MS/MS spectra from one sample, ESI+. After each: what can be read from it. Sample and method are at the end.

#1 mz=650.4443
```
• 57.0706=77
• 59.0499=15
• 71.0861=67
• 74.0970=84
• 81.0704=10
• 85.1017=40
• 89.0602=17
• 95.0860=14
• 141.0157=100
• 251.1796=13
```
Small ions: 95.0860 C7H11+, 89.0602 C4H9O2+, 85.1017 C6H13+, 81.0704 C6H9+, 74.0970 C4H12N+. Often a marker: 89.0602 (polyethylene glycol unit); isomers are possible. No confident formula. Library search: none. Observed at 10.8 min.

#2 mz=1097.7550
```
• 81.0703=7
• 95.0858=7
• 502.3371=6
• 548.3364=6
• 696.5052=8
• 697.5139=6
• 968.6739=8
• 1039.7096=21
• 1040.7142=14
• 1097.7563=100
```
Likely formula C57H102N8O11 ([M+Na]+, ion C57H102N8NaO11+). Another ion of the same compound would help confirm this. Estimated probability 0.80. Observed at 10.8 min.
Assigned peaks: 81.0703 = C6H9+ | 95.0858 = C7H11+ | 1040.7142 = C55H97N6NaO11+• | 1097.7563 = C57H102N8NaO11+ precursor

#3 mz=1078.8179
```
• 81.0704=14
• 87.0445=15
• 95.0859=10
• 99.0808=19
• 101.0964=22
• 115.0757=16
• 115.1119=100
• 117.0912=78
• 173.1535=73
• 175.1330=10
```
Small ions: 173.1535 C10H21O2+, 117.0912 C6H13O2+, 115.1119 C7H15O+, 115.0757 C6H11O2+, 101.0964 C6H13O+, 99.0808 C6H11O+, 95.0859 C7H11+, 87.0445 C4H7O2+, 81.0704 C6H9+. No confident formula. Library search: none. Observed at 10.8 min.

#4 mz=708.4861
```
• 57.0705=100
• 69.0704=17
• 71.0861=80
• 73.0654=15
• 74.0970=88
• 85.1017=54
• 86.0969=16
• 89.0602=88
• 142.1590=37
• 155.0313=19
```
Small ions: 142.1590 C9H20N+, 89.0602 C4H9O2+, 86.0969 C5H12N+, 85.1017 C6H13+, 74.0970 C4H12N+, 71.0861 C5H11+, 69.0704 C5H9+. Often a marker: 89.0602 (polyethylene glycol unit), 86.0969 (leucine or isoleucine immonium); isomers are possible. No confident formula. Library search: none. Observed at 10.8 min.

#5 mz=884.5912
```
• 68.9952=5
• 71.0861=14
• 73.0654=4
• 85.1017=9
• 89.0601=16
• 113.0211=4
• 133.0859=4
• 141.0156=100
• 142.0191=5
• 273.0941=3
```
Small ions: 89.0601 C4H9O2+, 85.1017 C6H13+, 71.0861 C5H11+. Often a marker: 89.0601 (polyethylene glycol unit); isomers are possible. No confident formula. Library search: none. Observed at 10.8 min.

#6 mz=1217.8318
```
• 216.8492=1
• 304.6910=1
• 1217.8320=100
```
Best ion formula, uncertain: C60H122NaO22+. Another ion of the same compound would help confirm this. Observed at 10.8 min.

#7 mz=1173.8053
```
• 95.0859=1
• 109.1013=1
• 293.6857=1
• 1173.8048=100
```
Likely formula C58H118O21 ([M+Na]+, ion C58H118NaO21+). Another ion of the same compound would help confirm this. Estimated probability 0.73. Observed at 10.8 min.
Assigned peaks: 95.0859 = C7H11+ | 109.1013 = C8H13+ | 1173.8048 = C58H118NaO21+ precursor

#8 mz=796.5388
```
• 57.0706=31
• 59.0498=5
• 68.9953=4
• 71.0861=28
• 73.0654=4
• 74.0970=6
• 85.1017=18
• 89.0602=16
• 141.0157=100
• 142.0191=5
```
Small ions: 89.0602 C4H9O2+, 85.1017 C6H13+, 74.0970 C4H12N+. Often a marker: 89.0602 (polyethylene glycol unit); isomers are possible. No confident formula. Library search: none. Observed at 10.8 min.

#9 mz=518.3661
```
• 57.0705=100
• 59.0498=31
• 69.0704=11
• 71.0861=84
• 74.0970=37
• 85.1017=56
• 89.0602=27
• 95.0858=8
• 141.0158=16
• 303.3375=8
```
Small ions: 95.0858 C7H11+, 89.0602 C4H9O2+, 85.1017 C6H13+, 74.0970 C4H12N+, 71.0861 C5H11+, 69.0704 C5H9+. Often a marker: 89.0602 (polyethylene glycol unit); isomers are possible. No confident formula. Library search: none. Observed at 10.8 min.

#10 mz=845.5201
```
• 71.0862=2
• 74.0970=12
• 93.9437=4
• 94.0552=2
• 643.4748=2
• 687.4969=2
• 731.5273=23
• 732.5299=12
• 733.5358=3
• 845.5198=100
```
Small ions: 74.0970 C4H12N+. No confident formula. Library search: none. Observed at 10.9 min.

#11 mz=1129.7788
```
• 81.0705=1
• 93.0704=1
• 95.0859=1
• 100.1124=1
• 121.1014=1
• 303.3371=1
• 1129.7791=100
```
Likely formula C56H114O20 ([M+Na]+, ion C56H114NaO20+). Another ion of the same compound would help confirm this. Estimated probability 0.73. Observed at 10.9 min.
Assigned peaks: 81.0705 = C6H9+ | 93.0704 = C7H9+ | 95.0859 = C7H11+ | 1129.7791 = C56H114NaO20+ precursor

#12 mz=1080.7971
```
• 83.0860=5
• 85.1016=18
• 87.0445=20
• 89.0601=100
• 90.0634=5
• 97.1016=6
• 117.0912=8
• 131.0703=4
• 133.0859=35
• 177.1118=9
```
Likely formula C54H110O19 ([M+NH4]+, ion C54H114NO19+). Likely class: Organooxygen compounds. Estimated probability 0.88. Observed at 10.9 min.
Assigned peaks: 83.0860 = C6H11+ | 85.1016 = C6H13+ | 87.0445 = C4H7O2+ | 89.0601 = C4H9O2+ | 97.1016 = C7H13+ | 117.0912 = C6H13O2+ | 177.1118 = C8H17O4+
Chance of each structure for C54H110O19 [M+NH4]+: CCCCCCCCCCCCCCCCCCOCCOCCOCCOCCOCCOCCOCCOCCOCCOCCOCCOCCOCCOCCOCCOCCOCCOCCO (0.48) | something else (0.52)

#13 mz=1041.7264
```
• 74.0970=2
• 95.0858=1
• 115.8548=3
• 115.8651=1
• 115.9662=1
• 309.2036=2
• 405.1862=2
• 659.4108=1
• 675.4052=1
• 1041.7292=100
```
Best ion formula, uncertain: C52H106NaO18+. Another ion of the same compound would help confirm this. Observed at 10.9 min.

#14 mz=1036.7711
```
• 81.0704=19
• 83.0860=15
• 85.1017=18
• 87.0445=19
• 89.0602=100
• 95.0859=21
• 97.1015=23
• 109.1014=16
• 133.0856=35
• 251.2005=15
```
Likely formula C52H106O18 ([M+NH4]+, ion C52H110NO18+). This scan alone may not settle the call. Estimated probability 0.78. Observed at 10.9 min.
Assigned peaks: 81.0704 = C6H9+ | 83.0860 = C6H11+ | 85.1017 = C6H13+ | 87.0445 = C4H7O2+ | 89.0602 = C4H9O2+ | 95.0859 = C7H11+ | 97.1015 = C7H13+ | 109.1014 = C8H13+ | 251.2005 = C16H27O2+
Chance of each structure for C52H106O18 [M+NH4]+: CCCCCCCCCCCCCCCCCCOCCOCCOCCOCCOCCOCCOCCOCCOCCOCCOCCOCCOCCOCCOCCOCCOCCO (0.35) | something else (0.65)

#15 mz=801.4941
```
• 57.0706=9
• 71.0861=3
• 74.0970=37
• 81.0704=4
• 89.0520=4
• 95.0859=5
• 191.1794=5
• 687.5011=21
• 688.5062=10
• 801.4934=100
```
Small ions: 95.0859 C7H11+, 81.0704 C6H9+, 74.0970 C4H12N+, 71.0861 C5H11+. No confident formula. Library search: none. Observed at 10.9 min.

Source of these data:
Source given for the study: environmental samples
MS platform: Q Exactive HF
Preparation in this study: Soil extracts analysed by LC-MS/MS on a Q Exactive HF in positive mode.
This injection: method: positive mode LC-MS/MS, Q Exactive HF; material: forest soil; setting: forest
Title: Tuebingen Forest Soil Meta-Metabolome
